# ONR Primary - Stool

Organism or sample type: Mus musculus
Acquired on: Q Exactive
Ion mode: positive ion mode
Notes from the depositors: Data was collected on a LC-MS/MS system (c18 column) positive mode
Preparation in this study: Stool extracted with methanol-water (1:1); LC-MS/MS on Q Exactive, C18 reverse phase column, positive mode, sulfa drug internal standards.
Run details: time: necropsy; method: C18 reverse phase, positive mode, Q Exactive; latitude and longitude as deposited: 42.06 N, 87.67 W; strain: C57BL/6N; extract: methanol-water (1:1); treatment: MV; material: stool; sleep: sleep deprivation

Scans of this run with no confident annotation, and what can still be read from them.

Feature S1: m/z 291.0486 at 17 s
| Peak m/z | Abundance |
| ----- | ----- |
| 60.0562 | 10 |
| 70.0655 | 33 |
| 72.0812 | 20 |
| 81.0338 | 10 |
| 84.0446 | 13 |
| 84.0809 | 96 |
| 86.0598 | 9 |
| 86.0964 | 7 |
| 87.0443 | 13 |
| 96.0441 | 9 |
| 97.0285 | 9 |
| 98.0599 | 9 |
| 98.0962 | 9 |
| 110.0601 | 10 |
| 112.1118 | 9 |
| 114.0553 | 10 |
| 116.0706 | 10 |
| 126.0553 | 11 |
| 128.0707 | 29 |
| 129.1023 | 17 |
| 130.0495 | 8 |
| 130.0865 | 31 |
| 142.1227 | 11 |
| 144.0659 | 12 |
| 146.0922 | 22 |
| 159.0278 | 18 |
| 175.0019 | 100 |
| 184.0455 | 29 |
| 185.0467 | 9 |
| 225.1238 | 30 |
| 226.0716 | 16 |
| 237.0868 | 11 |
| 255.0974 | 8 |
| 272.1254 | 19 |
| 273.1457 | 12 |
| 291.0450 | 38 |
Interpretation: Best ion formula, uncertain: C10H12KN4O4+. This ion alone may not settle the call.
Peak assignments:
- 144.0659 C6H10NO3+
- 130.0495 C5H8NO3+
- 128.0707 C6H10NO2+
- 126.0553 C6H8NO2+
- 116.0706 C5H10NO2+
- 114.0553 C5H8NO2+
- 110.0601 C6H8NO+
- 98.0599 C5H8NO+
- 97.0285 C5H5O2+
- 96.0441 C5H6NO+
- 87.0443 C4H7O2+
- 86.0598 C4H8NO+
- 84.0809 C5H10N+
- 84.0446 C4H6NO+
- 81.0338 C5H5O+
- 72.0812 C4H10N+
- 70.0655 C4H8N+

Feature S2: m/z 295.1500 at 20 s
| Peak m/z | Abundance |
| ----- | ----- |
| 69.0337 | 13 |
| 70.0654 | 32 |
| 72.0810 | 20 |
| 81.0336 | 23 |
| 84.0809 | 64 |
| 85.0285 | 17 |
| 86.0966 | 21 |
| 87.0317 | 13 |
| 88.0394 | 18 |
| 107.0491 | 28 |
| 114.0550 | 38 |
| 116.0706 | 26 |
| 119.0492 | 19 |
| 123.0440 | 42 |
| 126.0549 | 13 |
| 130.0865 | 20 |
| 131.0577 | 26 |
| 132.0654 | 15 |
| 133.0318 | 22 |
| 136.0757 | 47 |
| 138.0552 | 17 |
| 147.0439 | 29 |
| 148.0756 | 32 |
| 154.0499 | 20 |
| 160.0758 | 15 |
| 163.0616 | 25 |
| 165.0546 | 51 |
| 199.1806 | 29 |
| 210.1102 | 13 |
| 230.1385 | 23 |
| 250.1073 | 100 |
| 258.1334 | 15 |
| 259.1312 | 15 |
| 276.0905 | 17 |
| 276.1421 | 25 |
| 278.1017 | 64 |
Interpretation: C11H23N2O7+; most likely C11H22N2O7 as [M+H]+. No structure assigned. This scan alone may not settle the call.
Peak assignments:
- 165.0546 C9H9O3+
- 160.0758 C10H10NO+
- 154.0499 C7H8NO3+
- 148.0756 C9H10NO+
- 147.0439 C9H7O2+
- 138.0552 C7H8NO2+
- 136.0757 C8H10NO+
- 132.0654 C5H10NO3+
- 130.0865 C6H12NO2+
- 126.0549 C6H8NO2+
- 123.0440 C7H7O2+
- 119.0492 C8H7O+
- 116.0706 C5H10NO2+
- 114.0550 C5H8NO2+
- 107.0491 C7H7O+
- 88.0394 C3H6NO2+
- 86.0966 C5H12N+
- 85.0285 C4H5O2+
- 84.0809 C5H10N+
- 81.0336 C5H5O+
- 72.0810 C4H10N+
- 70.0654 C4H8N+
- 69.0337 C4H5O+

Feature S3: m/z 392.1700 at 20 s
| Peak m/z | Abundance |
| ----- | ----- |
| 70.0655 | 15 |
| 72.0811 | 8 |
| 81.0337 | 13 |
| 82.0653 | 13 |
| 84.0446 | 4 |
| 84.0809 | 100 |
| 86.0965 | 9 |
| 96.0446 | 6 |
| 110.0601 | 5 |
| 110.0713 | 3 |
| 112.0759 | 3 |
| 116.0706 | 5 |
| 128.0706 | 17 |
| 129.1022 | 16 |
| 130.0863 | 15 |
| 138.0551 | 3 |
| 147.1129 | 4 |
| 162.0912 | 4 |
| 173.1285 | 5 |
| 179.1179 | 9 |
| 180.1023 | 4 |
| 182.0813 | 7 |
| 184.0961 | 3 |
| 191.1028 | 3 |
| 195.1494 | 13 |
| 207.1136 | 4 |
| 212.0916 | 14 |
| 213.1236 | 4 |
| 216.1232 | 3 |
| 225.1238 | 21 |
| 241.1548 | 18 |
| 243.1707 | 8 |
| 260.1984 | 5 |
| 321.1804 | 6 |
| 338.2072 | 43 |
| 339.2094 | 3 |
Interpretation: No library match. Formula: undetermined. Low-mass fragments fit 173.1285 C8H17N2O2+, 130.0863 C6H12NO2+, 129.1022 C6H13N2O+, 128.0706 C6H10NO2+, 110.0601 C6H8NO+, 96.0446 C5H6NO+, 86.0965 C5H12N+, 84.0809 C5H10N+, 82.0653 C5H8N+, 81.0337 C5H5O+, 72.0811 C4H10N+, 70.0655 C4H8N+. Commonly read as 84.0809 (lysine or pipecolate immonium), though other structures fit.

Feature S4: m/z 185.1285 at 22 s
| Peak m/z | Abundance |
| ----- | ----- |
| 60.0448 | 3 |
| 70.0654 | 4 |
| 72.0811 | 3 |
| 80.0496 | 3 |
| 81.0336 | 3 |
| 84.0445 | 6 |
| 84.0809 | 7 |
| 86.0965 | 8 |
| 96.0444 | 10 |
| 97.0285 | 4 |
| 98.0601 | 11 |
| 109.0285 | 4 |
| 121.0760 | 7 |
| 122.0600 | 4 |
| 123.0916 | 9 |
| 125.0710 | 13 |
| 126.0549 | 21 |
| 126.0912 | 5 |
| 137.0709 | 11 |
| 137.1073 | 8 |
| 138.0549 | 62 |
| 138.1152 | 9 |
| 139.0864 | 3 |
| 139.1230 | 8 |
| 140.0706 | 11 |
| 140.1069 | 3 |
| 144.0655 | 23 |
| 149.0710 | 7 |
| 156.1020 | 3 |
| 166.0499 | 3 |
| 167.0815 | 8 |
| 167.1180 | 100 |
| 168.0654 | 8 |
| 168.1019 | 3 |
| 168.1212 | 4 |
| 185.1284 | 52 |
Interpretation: Best ion formula, uncertain: C9H17N2O2+.
Peak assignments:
- 185.1284 C9H17N2O2+ precursor
- 167.1180 C9H15N2O+ (H2O lost)
- 140.0706 C7H10NO2+ (C2H7N lost)
- 139.1230 C8H15N2+ (CH2O2 lost)
- 137.1073 C8H13N2+ (CH4O2 lost)
- 137.0709 C7H9N2O+ (C2H8O lost)
- 126.0912 C7H12NO+ (C2H5NO lost)
- 126.0549 C6H8NO2+ (C3H9N lost)
- 125.0710 C6H9N2O+ (C3H8O lost)
- 123.0916 C7H11N2+ (C2H6O2 lost)
- 121.0760 C7H9N2+ (C2H8O2 lost)
- 98.0601 C5H8NO+ (C4H9NO lost)
- 97.0285 C5H5O2+ (C4H12N2 lost)
- 96.0444 C5H6NO+ (C4H11NO lost)
- 86.0965 C5H12N+ (C4H5NO2 lost)
- 84.0809 C5H10N+
- 84.0445 C4H6NO+

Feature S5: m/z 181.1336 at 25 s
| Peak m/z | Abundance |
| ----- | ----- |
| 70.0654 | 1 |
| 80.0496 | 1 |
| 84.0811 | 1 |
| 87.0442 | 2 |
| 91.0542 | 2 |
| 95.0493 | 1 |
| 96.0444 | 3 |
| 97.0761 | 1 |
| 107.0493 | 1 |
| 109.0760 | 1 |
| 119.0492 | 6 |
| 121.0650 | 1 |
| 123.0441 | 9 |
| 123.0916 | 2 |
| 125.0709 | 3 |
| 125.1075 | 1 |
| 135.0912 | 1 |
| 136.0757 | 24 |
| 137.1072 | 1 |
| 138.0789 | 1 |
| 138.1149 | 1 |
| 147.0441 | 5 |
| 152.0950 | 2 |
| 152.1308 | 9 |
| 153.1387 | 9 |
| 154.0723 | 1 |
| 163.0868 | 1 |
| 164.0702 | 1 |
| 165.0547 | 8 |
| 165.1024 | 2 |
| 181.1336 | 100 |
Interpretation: Best ion formula, uncertain: C10H17N2O+.
Peak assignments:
- 181.1336 C10H17N2O+ precursor
- 165.1024 C9H13N2O+ (CH4 lost)
- 153.1387 C9H17N2+ (CO lost)
- 136.0757 C8H10NO+ (C2H7N lost)
- 125.1075 C7H13N2+ (C3H4O lost)
- 125.0709 C6H9N2O+ (C4H8 lost)
- 123.0916 C7H11N2+ (C3H6O lost)
- 121.0650 C8H9O+ (C2H8N2 lost)
- 107.0493 C7H7O+ (C3H10N2 lost)
- 96.0444 C5H6NO+ (C5H11N lost)
- 95.0493 C6H7O+ (C4H10N2 lost)
- 91.0542 C7H7+ (C3H10N2O lost)

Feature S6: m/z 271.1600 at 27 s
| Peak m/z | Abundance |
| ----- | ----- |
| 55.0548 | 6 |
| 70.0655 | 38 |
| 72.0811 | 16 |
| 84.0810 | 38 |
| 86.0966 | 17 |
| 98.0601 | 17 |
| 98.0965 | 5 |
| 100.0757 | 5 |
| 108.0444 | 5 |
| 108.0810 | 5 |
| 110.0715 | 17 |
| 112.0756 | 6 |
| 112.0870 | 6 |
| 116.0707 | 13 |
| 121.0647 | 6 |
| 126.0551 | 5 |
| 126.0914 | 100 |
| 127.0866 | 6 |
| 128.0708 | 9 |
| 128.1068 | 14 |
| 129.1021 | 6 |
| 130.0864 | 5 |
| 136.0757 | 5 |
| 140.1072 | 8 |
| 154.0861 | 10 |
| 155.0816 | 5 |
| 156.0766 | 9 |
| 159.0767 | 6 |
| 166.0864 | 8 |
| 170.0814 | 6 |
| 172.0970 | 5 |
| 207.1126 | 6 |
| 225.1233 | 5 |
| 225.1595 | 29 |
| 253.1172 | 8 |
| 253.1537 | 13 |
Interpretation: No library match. Formula: undetermined. Low-mass fragments fit 140.1072 C8H14NO+, 136.0757 C8H10NO+, 129.1021 C6H13N2O+, 128.1068 C7H14NO+, 127.0866 C6H11N2O+, 126.0914 C7H12NO+, 112.0870 C5H10N3+, 112.0756 C6H10NO+, 110.0715 C5H8N3+, 98.0601 C5H8NO+, 86.0966 C5H12N+, 84.0810 C5H10N+, 72.0811 C4H10N+, 70.0655 C4H8N+, 55.0548 C4H7+. Commonly read as 110.0715 (histidine immonium), 86.0966 (leucine or isoleucine immonium), 84.0810 (lysine or pipecolate immonium), though other structures fit.

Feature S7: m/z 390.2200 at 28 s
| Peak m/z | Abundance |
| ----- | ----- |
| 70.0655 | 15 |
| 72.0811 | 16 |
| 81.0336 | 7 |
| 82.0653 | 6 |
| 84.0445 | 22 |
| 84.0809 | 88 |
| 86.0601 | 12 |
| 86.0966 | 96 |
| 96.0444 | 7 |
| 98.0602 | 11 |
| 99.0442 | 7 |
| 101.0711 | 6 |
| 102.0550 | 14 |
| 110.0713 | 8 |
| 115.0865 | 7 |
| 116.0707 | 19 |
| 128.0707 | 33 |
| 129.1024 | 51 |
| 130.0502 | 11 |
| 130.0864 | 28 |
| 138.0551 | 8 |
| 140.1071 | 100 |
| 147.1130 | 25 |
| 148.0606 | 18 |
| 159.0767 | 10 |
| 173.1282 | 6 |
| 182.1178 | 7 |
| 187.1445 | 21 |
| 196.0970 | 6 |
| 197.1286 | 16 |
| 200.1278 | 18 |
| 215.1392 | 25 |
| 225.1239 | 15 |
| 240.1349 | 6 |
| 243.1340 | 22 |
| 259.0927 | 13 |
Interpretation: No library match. Formula: undetermined. Low-mass fragments fit 159.0767 C6H11N2O3+, 148.0606 C5H10NO4+, 147.1130 C6H15N2O2+, 140.1071 C8H14NO+, 138.0551 C7H8NO2+, 130.0864 C6H12NO2+, 130.0502 C5H8NO3+, 129.1024 C6H13N2O+, 128.0707 C6H10NO2+, 116.0707 C5H10NO2+, 115.0865 C5H11N2O+, 110.0713 C5H8N3+, 102.0550 C4H8NO2+, 101.0711 C4H9N2O+, 99.0442 C5H7O2+, 98.0602 C5H8NO+, 96.0444 C5H6NO+, 86.0966 C5H12N+, 86.0601 C4H8NO+, 84.0809 C5H10N+, 84.0445 C4H6NO+, 82.0653 C5H8N+, 81.0336 C5H5O+, 72.0811 C4H10N+, 70.0655 C4H8N+. Commonly read as 86.0966 (leucine or isoleucine immonium), 84.0809 (lysine or pipecolate immonium), 84.0445 (glutamate or glutamine fragment), though other structures fit.

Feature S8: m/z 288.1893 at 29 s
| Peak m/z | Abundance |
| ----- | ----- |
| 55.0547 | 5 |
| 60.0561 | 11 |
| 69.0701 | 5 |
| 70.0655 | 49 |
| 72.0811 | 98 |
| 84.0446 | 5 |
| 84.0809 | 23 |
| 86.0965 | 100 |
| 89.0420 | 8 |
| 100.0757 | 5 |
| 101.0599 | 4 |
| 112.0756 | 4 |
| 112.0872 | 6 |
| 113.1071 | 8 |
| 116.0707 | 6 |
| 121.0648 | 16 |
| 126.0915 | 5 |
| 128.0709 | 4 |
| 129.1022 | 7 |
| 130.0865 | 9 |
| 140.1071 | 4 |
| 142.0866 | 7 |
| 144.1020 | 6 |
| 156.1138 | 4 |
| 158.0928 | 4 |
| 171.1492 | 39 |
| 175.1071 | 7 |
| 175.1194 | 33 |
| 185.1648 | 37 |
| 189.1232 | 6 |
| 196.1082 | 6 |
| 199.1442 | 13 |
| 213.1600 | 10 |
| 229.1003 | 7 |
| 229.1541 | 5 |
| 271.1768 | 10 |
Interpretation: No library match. Formula: undetermined. Low-mass fragments fit 86.0965 C5H12N+, 84.0809 C5H10N+, 84.0446 C4H6NO+, 72.0811 C4H10N+, 70.0655 C4H8N+. Commonly read as 86.0965 (leucine or isoleucine immonium), 84.0809 (lysine or pipecolate immonium), 70.0655 (proline immonium), though other structures fit.

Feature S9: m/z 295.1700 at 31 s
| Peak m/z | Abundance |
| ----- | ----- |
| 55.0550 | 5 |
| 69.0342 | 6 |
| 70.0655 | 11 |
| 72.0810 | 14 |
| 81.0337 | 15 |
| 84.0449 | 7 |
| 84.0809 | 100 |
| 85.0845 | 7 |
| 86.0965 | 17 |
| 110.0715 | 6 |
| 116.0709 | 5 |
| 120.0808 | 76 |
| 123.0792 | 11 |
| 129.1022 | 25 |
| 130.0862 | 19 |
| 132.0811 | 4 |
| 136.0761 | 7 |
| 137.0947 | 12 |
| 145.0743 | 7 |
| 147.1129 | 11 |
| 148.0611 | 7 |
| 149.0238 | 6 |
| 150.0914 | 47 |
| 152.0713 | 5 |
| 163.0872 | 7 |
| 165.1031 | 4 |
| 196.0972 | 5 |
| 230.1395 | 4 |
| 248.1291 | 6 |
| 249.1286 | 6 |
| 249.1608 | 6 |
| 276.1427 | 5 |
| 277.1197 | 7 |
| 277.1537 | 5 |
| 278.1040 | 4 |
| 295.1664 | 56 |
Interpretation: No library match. Formula: undetermined. Low-mass fragments fit 147.1129 C6H15N2O2+, 130.0862 C6H12NO2+, 129.1022 C6H13N2O+, 120.0808 C8H10N+, 110.0715 C5H8N3+, 86.0965 C5H12N+, 84.0809 C5H10N+, 84.0449 C4H6NO+, 81.0337 C5H5O+, 72.0810 C4H10N+, 70.0655 C4H8N+, 69.0342 C4H5O+. Commonly read as 120.0808 (phenylalanine immonium), 86.0965 (leucine or isoleucine immonium), 84.0809 (lysine or pipecolate immonium), though other structures fit.

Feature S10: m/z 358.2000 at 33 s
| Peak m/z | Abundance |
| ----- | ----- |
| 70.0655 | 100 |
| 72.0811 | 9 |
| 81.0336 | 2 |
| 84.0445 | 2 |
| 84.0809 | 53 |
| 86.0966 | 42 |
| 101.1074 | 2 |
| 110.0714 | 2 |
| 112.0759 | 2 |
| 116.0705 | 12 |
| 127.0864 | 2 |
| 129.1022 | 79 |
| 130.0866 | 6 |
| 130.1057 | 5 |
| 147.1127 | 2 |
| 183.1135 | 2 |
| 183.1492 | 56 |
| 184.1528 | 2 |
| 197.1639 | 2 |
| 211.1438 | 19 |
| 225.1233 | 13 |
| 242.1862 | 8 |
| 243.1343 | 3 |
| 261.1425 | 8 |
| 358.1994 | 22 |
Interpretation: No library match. Tentative formulas, best first: C16H29ClN5O2+, score 0.11. Low-mass fragments fit 130.0866 C6H12NO2+, 129.1022 C6H13N2O+, 116.0705 C5H10NO2+, 86.0966 C5H12N+, 84.0809 C5H10N+, 72.0811 C4H10N+, 70.0655 C4H8N+. Commonly read as 86.0966 (leucine or isoleucine immonium), 84.0809 (lysine or pipecolate immonium), 70.0655 (proline immonium), though other structures fit.

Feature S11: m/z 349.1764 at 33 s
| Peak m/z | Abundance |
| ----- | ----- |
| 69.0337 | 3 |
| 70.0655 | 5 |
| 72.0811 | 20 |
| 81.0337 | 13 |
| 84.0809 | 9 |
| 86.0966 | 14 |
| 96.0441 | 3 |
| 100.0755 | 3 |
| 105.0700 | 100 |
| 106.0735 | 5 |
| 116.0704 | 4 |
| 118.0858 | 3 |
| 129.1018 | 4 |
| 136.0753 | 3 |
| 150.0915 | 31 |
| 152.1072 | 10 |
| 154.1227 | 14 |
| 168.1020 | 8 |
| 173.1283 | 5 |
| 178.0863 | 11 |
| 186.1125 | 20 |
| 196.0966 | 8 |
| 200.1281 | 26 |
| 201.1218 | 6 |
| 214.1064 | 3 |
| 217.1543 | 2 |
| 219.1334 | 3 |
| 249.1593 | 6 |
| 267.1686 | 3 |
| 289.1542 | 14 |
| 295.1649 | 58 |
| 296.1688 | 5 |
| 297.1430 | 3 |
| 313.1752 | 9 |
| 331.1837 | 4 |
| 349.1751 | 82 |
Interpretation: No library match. Tentative formulas, best first: C18H25N2O5+, score 0.31. Low-mass fragments fit 154.1227 C9H16NO+, 152.1072 C9H14NO+, 150.0915 C9H12NO+, 105.0700 C8H9+, 86.0966 C5H12N+, 84.0809 C5H10N+, 81.0337 C5H5O+, 72.0811 C4H10N+, 70.0655 C4H8N+.

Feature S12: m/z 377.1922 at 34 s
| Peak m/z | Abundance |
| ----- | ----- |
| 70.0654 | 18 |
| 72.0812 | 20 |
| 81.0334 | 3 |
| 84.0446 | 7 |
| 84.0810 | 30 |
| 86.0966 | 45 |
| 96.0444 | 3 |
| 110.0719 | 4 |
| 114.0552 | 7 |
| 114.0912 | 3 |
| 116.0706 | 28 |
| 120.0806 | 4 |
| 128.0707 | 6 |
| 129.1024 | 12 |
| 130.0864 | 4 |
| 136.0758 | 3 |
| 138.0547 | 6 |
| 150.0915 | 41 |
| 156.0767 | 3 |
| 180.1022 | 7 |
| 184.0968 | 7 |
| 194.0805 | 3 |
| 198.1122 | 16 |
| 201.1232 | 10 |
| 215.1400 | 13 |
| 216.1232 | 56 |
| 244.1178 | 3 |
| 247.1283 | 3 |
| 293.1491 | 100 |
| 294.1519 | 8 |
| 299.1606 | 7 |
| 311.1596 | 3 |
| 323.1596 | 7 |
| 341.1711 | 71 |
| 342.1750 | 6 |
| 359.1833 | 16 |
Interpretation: C16H29N2O8+; most likely C16H28N2O8 as [M+H]+. No structure assigned.
Chance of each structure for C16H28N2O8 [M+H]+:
- CC(C)C(NCC(=O)C(O)C(O)C(O)CO)C(=O)N1CCCC1C(=O)O (in silico) (9%)
- CC(C)C(NCC1(O)OC(CO)C(O)C1O)C(=O)N1CCCC1C(=O)O (in silico) (5%)
- not listed (86%)
Peak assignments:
- 341.1711 C16H25N2O6+ (2 H2O lost)
- 323.1596 C16H23N2O5+ (3 H2O lost)
- 299.1606 C14H23N2O5+ (C2H6O3 lost)
- 293.1491 C15H21N2O4+ (CH8O4 lost)
- 216.1232 C10H18NO4+
- 215.1400 C10H19N2O3+
- 201.1232 C9H17N2O3+
- 198.1122 C10H16NO3+
- 184.0968 C9H14NO3+
- 180.1022 C10H14NO2+
- 150.0915 C9H12NO+
- 138.0547 C7H8NO2+
- 129.1024 C6H13N2O+
- 128.0707 C6H10NO2+
- 116.0706 C5H10NO2+
- 114.0552 C5H8NO2+
- 86.0966 C5H12N+
- 84.0810 C5H10N+
- 84.0446 C4H6NO+
- 72.0812 C4H10N+
- 70.0654 C4H8N+

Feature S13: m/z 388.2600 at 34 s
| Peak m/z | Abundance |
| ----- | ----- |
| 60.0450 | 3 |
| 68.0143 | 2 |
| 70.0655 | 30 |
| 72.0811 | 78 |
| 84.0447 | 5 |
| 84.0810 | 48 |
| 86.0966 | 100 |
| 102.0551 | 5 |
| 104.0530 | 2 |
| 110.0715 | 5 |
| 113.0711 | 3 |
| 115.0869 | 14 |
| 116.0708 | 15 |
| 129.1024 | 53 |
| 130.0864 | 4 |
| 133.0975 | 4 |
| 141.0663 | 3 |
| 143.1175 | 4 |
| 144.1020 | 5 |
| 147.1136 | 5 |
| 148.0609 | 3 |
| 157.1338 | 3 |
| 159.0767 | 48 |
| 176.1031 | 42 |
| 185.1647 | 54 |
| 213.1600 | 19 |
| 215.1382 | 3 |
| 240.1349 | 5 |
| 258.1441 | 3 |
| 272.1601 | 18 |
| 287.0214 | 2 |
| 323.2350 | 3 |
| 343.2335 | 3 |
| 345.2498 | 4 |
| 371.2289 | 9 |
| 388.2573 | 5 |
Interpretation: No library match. Tentative formulas, best first: C22H34N3O3+, score 0.25. Low-mass fragments fit 159.0767 C6H11N2O3+, 144.1020 C7H14NO2+, 129.1024 C6H13N2O+, 116.0708 C5H10NO2+, 115.0869 C5H11N2O+, 110.0715 C5H8N3+, 102.0551 C4H8NO2+, 86.0966 C5H12N+, 84.0810 C5H10N+, 84.0447 C4H6NO+, 72.0811 C4H10N+, 70.0655 C4H8N+. Commonly read as 86.0966 (leucine or isoleucine immonium), 84.0810 (lysine or pipecolate immonium), 70.0655 (proline immonium), though other structures fit.

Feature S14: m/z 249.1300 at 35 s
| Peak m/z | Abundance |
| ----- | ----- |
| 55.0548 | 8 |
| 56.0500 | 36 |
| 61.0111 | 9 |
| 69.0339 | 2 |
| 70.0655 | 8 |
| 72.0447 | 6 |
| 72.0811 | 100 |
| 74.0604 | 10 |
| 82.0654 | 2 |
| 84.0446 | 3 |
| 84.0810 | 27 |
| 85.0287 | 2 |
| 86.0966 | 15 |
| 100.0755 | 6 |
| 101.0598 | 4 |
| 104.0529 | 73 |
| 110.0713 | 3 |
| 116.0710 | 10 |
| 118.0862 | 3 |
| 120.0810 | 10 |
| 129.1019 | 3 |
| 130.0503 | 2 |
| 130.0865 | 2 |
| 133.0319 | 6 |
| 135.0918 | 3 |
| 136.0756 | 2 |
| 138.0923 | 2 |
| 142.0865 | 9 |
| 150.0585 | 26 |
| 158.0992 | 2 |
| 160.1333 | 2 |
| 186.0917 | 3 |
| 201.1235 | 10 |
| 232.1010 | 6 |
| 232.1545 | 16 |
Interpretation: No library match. Formula: undetermined. Low-mass fragments fit 55.0548 C4H7+.

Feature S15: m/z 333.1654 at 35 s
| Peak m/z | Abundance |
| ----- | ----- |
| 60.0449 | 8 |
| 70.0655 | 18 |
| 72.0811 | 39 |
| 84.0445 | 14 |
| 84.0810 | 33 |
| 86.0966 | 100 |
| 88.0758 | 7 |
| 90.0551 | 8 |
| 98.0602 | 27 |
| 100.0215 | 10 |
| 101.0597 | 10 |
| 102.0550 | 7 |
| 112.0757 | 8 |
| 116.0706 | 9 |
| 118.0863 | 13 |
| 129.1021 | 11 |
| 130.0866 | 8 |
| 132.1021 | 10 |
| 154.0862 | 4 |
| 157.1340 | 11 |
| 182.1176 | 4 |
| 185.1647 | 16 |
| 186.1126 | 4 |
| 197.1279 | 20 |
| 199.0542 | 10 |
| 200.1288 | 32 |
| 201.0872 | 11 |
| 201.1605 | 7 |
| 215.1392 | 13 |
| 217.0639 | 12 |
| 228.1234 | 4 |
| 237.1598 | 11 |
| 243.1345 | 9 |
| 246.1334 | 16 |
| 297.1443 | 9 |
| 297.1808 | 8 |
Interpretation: Best ion formula, uncertain: C14H25N2O7+. Class: Carboxylic acids and derivatives.
Peak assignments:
- 297.1443 C14H21N2O5+ (2 H2O lost)
- 246.1334 C11H20NO5+ (C3H5NO2 lost)
- 243.1345 C11H19N2O4+ (C3H6O3 lost)
- 237.1598 C13H21N2O2+ (CH4O5 lost)
- 228.1234 C11H18NO4+
- 215.1392 C10H19N2O3+
- 201.1605 C10H21N2O2+
- 201.0872 C8H13N2O4+
- 200.1288 C10H18NO3+
- 197.1279 C10H17N2O2+
- 186.1126 C9H16NO3+
- 185.1647 C10H21N2O+
- 182.1176 C10H16NO2+
- 157.1340 C8H17N2O+
- 154.0862 C8H12NO2+
- 132.1021 C6H14NO2+
- 130.0866 C6H12NO2+
- 129.1021 C6H13N2O+
- 118.0863 C5H12NO2+
- 116.0706 C5H10NO2+
- 112.0757 C6H10NO+
- 102.0550 C4H8NO2+
- 101.0597 C5H9O2+
- 98.0602 C5H8NO+
- 90.0551 C3H8NO2+
- 88.0758 C4H10NO+
- 86.0966 C5H12N+
- 84.0810 C5H10N+
- 84.0445 C4H6NO+
- 72.0811 C4H10N+
- 70.0655 C4H8N+
- 60.0449 C2H6NO+

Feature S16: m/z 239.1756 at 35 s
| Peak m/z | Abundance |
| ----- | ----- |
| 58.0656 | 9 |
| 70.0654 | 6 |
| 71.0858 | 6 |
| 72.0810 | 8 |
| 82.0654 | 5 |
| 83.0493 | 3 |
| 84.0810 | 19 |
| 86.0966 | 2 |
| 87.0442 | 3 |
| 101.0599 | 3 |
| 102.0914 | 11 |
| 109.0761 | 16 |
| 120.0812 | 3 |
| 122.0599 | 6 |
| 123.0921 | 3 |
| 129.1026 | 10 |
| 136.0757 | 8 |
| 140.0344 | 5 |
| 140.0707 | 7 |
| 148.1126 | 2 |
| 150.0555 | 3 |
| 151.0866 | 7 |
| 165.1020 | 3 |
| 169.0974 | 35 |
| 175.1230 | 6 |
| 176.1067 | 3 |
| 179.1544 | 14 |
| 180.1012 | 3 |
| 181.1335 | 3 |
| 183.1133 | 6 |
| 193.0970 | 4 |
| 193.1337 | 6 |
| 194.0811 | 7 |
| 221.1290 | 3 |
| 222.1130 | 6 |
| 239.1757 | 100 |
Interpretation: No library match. Tentative formulas, best first: C13H23N2O2+, score 0.44. Mass differences fit C2H6O to 193.1337, C4H8 to 183.1133, C2H4O2 to 179.1544. Low-mass fragments fit 169.0974 C8H13N2O2+, 151.0866 C8H11N2O+, 148.1126 C10H14N+, 140.0707 C7H10NO2+, 136.0757 C8H10NO+, 129.1026 C6H13N2O+, 123.0921 C7H11N2+, 122.0599 C7H8NO+, 120.0812 C8H10N+, 109.0761 C6H9N2+, 102.0914 C5H12NO+, 101.0599 C5H9O2+, 87.0442 C4H7O2+, 86.0966 C5H12N+, 84.0810 C5H10N+, 83.0493 C5H7O+, 82.0654 C5H8N+, 72.0810 C4H10N+, 71.0858 C5H11+, 70.0654 C4H8N+, 58.0656 C3H8N+. Commonly read as 136.0757 (tyrosine immonium), 84.0810 (lysine or pipecolate immonium), 70.0654 (proline immonium), though other structures fit.
